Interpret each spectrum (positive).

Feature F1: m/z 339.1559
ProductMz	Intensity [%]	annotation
84.0813	15	C5H10N+
85.0888	19
94.0653	5	C6H8N+
97.0287	16	C5H5O2+
99.0442	16	C5H7O2+
130.0504	3	C5H8NO3+
149.9007	3
182.1178	14	C10H16NO2+ loss of C6H7NO4
184.0969	18	C9H14NO3+ loss of C7H9NO3
213.1235	13	C10H17N2O3+ loss of C6H6O3
225.1236	5	C11H17N2O3+ loss of C5H6O3
242.1255	4	C11H18N2O4+•
308.1971	3
311.1589	29
321.1438	4	C16H21N2O5+ loss of H2O
339.1555	100	C16H23N2O6+ (precursor)
Result: Ion formula probably C16H23N2O6+. Retention time: 592 s.

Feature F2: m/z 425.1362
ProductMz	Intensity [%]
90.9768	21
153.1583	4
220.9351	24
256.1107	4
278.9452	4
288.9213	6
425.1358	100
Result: Ion formula probably C22H26KO6+. This ion alone may not settle the call. Retention time: 800 s.

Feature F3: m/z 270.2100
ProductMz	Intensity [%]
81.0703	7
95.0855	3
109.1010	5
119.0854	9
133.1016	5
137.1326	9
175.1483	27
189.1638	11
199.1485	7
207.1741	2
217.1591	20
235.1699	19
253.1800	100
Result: Unassigned. Retention time: 531 s.

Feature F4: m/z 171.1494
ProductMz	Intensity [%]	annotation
83.0856	10	C6H11+ loss of C3H8N2O
88.9527	39
89.0711	67	C3H9N2O+ loss of C6H10
104.1030	1
106.9633	11
124.9736	5
147.9898	3
171.1493	100	C9H19N2O+ (precursor)
Result: Ion C9H19N2O+, likely [M+H]+ of C9H18N2O; structure open. Retention time: 856 s.

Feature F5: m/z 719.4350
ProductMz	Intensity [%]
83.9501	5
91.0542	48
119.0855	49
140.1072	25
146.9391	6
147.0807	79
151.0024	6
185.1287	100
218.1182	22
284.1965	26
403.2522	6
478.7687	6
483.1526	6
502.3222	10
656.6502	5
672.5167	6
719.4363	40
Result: By mass alone: 140.1072 C8H14NO+, 119.0855 C9H11+, 91.0542 C7H7+. Possible markers: 91.0542 (benzyl or tropylium). Retention time: 661 s.

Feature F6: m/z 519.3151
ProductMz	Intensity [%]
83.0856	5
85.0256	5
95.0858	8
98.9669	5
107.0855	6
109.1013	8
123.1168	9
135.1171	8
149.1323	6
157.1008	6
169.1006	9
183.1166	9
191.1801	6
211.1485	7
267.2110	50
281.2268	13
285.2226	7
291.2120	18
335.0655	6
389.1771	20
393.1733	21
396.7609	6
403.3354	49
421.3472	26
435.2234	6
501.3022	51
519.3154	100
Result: By mass alone: 157.1008 C12H13+, 149.1323 C11H17+, 135.1171 C10H15+, 123.1168 C9H15+, 109.1013 C8H13+, 107.0855 C8H11+, 95.0858 C7H11+, 83.0856 C6H11+. Candidate ion formulas, none certain: C30H47O5S+ 0.25. Retention time: 938 s.

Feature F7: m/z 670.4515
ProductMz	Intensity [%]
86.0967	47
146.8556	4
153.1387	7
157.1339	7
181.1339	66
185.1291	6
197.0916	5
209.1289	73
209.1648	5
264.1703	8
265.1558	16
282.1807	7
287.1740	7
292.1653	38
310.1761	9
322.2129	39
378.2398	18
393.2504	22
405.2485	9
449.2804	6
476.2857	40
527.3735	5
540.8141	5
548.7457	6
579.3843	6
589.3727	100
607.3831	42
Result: By mass alone: 157.1339 C8H17N2O+, 153.1387 C9H17N2+, 86.0967 C5H12N+. Possible markers: 86.0967 (leucine or isoleucine immonium). Retention time: 665 s.

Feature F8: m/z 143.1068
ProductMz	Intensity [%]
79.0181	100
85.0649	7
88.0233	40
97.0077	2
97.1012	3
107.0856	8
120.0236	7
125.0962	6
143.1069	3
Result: Ion C8H15O2+, likely [M+H]+ of C8H14O2; structure open. Some main peaks are unassigned, so the spectrum may be mixed. Retention time: 519 s.

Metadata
Organism: Fusarium culmorum
Instrument: Q-Exactive
Preparation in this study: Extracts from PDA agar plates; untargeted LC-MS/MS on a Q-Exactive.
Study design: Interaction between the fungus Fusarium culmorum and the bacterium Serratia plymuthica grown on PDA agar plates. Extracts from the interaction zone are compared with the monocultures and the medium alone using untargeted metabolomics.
Medium: PDA agar
Treatment: monoculture
Data set: Fusarium - Serratia Interaction
